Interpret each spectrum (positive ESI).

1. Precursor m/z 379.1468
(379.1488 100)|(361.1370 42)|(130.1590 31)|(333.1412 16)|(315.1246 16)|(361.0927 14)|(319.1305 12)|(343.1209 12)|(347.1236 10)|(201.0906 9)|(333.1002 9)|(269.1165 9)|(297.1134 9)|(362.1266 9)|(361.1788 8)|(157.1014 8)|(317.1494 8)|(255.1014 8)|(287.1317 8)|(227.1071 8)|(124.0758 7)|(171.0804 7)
Mass differences fit H2O to 361.1370, CH2O2 to 333.1412. Low-mass fragments fit 157.1014 C12H13+, 130.1590 C8H20N+, 124.0758 C7H10NO+. RT 155 s.

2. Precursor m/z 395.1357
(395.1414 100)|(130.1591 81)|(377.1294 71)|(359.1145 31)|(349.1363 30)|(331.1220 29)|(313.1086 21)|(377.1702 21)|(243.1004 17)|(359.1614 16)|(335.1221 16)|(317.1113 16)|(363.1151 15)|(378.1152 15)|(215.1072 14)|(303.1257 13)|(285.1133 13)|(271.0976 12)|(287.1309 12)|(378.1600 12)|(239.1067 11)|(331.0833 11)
Mass differences fit 2 H2O to 359.1145. Low-mass fragments fit 130.1591 C8H20N+. RT 154 s.

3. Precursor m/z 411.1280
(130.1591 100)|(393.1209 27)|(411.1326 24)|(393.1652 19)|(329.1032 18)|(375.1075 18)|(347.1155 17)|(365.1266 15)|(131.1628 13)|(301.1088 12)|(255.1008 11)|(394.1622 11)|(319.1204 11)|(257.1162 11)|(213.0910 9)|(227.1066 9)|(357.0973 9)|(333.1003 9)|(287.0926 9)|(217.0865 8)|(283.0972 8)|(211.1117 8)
Mass differences fit 2 H2O to 375.1075. Composition C19H23O10+; not identified further. This scan alone may not settle the call. RT 154 s.

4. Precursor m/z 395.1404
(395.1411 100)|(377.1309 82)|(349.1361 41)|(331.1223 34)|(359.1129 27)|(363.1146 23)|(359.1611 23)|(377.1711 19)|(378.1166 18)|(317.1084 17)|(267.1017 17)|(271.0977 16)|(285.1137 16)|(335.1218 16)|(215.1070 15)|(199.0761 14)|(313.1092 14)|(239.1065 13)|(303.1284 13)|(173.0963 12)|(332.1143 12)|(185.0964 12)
Mass differences fit H2O to 377.1309, CH4O to 363.1146, CH2O2 to 349.1361. Ranked ion formulas (unconfirmed): C22H20FN2O4+ (score 0.56, explains 71%); C22H23N2O3S+ (score 0.26, explains 80%). Top candidate: [M+H]+ of C22H19FN2O4. RT 152 s.

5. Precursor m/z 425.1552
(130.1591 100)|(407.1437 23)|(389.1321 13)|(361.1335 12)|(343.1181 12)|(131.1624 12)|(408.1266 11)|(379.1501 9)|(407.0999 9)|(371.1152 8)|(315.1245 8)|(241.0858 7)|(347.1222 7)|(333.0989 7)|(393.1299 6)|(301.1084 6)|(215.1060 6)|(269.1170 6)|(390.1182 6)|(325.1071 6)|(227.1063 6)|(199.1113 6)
Mass differences fit H2O to 407.1437. Low-mass fragments fit 130.1591 C8H20N+. RT 155 s.

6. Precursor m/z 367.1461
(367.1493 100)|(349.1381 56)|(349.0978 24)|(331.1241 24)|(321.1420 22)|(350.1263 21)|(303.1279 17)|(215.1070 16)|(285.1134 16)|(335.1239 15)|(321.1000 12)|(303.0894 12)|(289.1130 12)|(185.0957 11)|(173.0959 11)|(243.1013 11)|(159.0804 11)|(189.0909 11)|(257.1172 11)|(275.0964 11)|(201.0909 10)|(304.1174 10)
Reads as metal adduct ion. RT 153 s.

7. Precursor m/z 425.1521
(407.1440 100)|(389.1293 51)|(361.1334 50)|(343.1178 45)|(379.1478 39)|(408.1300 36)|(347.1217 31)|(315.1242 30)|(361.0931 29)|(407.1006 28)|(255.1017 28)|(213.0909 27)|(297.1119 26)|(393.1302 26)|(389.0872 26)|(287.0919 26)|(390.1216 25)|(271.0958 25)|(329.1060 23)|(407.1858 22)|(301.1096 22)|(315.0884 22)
Reads as metal adduct ion. RT 152 s.

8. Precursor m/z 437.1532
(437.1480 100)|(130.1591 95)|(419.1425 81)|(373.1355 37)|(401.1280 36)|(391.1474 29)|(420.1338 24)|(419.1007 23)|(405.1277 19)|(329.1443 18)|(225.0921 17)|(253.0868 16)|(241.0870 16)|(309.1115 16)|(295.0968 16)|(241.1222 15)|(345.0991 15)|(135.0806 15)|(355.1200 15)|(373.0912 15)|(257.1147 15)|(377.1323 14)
Mass differences fit H2O to 419.1425, CH4O to 405.1277, CH2O2 to 391.1474, C2H4O2 to 377.1323. Low-mass fragments fit 135.0806 C9H11O+, 130.1591 C8H20N+. RT 153 s.

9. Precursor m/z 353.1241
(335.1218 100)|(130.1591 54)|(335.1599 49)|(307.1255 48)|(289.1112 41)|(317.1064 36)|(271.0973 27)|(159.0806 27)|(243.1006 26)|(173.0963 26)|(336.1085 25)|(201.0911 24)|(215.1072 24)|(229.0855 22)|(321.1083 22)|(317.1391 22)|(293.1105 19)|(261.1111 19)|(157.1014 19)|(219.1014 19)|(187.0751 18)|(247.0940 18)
Main product ions: 271.0973 C16H15O4+, 243.1006 C15H15O3+, 173.0963 C12H13O+, 159.0806 C11H11O+. Tentative composition C17H21O8+. RT 156 s.

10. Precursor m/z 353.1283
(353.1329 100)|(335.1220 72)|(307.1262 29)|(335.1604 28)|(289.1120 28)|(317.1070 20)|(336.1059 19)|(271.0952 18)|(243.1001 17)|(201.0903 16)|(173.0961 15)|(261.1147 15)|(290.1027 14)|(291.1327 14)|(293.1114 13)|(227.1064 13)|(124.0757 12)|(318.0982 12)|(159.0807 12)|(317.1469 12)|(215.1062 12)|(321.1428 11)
Reads as calcium adduct ion (CaC16H26N2O2Cl+). RT 153 s.

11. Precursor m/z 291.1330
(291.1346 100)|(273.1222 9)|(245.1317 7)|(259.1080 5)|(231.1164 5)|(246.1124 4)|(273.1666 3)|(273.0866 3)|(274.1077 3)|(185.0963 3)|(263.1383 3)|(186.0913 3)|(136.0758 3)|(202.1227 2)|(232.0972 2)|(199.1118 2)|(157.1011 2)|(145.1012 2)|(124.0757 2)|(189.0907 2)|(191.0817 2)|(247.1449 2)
Mass differences fit NH3 to 274.1077, H2O to 273.1222, CH4O to 259.1080, CH3NO to 246.1124. Fragment formulas: 274.1077 C15H16NO4+, 263.1383 C14H19N2O3+, 259.1080 C14H15N2O3+, 246.1124 C14H16NO3+, 186.0913 C12H12NO+, 185.0963 C13H13O+. Composition C15H19N2O4+; not identified further. RT 158 s.

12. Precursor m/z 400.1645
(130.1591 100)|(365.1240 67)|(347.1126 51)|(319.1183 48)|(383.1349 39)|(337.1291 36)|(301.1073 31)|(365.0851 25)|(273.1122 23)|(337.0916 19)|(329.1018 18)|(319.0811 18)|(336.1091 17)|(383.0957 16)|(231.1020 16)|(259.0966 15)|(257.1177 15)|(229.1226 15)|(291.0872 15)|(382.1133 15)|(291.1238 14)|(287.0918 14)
Low-mass fragments fit 130.1591 C8H20N+. RT 156 s.

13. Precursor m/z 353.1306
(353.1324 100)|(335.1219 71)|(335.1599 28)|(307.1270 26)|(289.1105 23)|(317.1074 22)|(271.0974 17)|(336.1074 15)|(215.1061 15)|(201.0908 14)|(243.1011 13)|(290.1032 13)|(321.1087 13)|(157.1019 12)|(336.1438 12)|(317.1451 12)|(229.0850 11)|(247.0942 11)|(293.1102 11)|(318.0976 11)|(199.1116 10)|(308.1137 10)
Reads as metal adduct ion. RT 153 s.

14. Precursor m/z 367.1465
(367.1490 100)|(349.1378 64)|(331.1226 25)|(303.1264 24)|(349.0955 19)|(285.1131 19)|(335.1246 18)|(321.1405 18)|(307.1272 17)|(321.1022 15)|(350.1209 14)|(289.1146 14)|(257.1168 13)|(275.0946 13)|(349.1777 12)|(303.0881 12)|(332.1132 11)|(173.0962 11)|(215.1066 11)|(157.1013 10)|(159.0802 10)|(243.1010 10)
Reads as metal adduct ion. RT 158 s.

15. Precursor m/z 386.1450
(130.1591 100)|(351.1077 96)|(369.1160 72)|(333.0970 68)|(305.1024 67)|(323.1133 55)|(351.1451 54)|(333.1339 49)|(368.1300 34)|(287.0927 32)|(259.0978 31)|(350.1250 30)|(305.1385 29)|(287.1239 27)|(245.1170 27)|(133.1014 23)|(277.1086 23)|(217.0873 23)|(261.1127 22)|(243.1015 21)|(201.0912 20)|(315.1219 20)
Mass differences fit H2O + NH3 to 351.1077, 2 H2O to 350.1250. Fragment formulas: 351.1077 C17H19O8+, 333.0970 C17H17O7+, 305.1024 C16H17O6+. Composition C17H24NO9+; not identified further. RT 156 s.

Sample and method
Source given for the study: environmental samples
Instrument: Q Exactive
Study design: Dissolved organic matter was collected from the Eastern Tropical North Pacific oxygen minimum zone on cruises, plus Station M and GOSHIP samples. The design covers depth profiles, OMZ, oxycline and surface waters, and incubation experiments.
This injection: method: C18 reverse phase, Q Exactive, positive ESI; material: dissolved organic matter from seawater (PPL extract); extract: solid phase extraction (PPL), methanol
Project: Lab ETNP 2017 and 2018
